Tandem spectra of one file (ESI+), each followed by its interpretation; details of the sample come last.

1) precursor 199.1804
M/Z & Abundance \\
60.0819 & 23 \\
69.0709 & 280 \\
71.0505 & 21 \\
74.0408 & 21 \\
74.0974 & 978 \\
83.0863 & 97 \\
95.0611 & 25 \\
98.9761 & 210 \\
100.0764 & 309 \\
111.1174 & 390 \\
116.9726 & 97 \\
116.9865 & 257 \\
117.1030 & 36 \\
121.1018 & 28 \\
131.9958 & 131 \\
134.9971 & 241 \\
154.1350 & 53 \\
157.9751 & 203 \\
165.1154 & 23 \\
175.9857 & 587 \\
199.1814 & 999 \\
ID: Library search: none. Formula: undetermined. Fragments with one fitting formula: 111.1174 C8H15+, 100.0764 C5H10NO+, 83.0863 C6H11+. Eluted at 2360 s.

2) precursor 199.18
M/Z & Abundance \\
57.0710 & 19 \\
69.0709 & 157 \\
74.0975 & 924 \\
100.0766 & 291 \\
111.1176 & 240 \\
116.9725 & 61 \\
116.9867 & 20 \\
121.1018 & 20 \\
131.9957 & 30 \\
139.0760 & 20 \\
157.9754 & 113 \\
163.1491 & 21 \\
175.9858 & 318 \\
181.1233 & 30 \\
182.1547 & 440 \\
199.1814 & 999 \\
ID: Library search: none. Formula: undetermined. Fragments with one fitting formula: 111.1176 C8H15+, 100.0766 C5H10NO+. Eluted at 2430 s.

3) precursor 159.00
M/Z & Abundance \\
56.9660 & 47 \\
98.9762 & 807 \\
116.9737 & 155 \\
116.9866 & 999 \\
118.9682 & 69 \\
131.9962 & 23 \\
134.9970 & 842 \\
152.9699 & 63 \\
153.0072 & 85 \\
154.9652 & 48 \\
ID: Reads as inorganic or metal-containing ion. Confidence 0.80. Eluted at 2398 s.

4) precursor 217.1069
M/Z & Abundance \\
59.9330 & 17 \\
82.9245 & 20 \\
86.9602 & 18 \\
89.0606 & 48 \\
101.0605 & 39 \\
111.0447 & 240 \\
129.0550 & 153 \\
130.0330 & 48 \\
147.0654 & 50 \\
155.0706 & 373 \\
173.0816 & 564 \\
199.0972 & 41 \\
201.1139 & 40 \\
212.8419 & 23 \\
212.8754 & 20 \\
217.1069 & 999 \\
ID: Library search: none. Formula: undetermined. Fragments with one fitting formula: 155.0706 C8H11O3+, 129.0550 C6H9O3+, 111.0447 C6H7O2+, 101.0605 C5H9O2+, 89.0606 C4H9O2+. Eluted at 2467 s.

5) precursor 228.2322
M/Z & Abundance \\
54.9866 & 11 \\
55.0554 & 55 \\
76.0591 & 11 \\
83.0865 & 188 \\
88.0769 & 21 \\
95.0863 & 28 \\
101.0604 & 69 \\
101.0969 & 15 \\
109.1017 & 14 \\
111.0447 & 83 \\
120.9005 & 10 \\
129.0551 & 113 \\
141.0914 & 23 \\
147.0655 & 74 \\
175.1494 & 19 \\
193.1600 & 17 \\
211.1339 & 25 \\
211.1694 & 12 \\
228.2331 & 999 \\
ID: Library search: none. Formula: undetermined. Fragments with one fitting formula: 101.0969 C6H13O+, 83.0865 C6H11+. Eluted at 2518 s.

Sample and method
Species: Avena barbata
MS platform: Q Exactive
Preparation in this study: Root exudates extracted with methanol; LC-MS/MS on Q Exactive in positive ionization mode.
Material: root exudate
Setting: hydroponic culture
Time: 12 weeks
Extract: methanol
Method: positive mode, MS/MS, Q Exactive
Dataset: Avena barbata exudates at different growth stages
